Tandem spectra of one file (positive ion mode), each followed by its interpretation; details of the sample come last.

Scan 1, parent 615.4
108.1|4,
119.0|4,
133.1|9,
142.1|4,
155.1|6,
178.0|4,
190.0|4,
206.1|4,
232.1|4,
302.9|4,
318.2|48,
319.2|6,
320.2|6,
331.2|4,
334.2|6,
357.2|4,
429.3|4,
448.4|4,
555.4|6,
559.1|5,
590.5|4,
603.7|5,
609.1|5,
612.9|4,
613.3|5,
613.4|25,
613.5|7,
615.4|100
Tentatively CCCCCCCCC=CCCCCCCCCOCCOCCOCCOCCOCCOCCOCCO or a related isomer (C32H64O8, [M+K]+). Another ion of the same compound would help confirm this. RT = 15.1 min

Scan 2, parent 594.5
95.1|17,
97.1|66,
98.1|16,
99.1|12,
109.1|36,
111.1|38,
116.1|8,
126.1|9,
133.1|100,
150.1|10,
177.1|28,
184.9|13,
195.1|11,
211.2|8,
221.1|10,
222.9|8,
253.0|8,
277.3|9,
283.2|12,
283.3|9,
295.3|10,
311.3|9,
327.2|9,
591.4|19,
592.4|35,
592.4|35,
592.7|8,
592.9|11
Tentatively CCCCCCCCC=CCCCCCCCCOCCOCCOCCOCCOCCOCCOCCO or a related isomer (C32H64O8, [M+NH4]+). This scan alone may not settle the call. RT = 15.1 min.
Ranked candidates for C32H64O8 [M+NH4]+: CCCCCCCCC=CCCCCCCCCOCCOCCOCCOCCOCCOCCOCCO (0.53) | other (0.47)

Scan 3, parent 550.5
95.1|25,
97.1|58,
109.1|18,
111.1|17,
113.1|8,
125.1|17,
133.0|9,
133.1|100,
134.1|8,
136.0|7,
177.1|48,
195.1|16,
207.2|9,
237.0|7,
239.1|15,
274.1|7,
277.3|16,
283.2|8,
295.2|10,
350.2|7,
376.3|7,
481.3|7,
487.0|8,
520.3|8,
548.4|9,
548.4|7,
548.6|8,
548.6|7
Likely formula C30H60O7 ([M+NH4]+, ion C30H64NO7+). This scan alone may not settle the call. RT = 15.1 min.
Ranked candidates for C30H60O7 [M+NH4]+: CCCCCCCCC=CCCCCCCCCOCCOCCOCCOCCOCCOCCO (0.43) | other (0.57)

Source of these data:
Mass spectrometer: compact
Sample: method: LC-MS/MS, Bruker compact; run type: blank
Dataset: 20200304 WT laeA P.solitum extracts
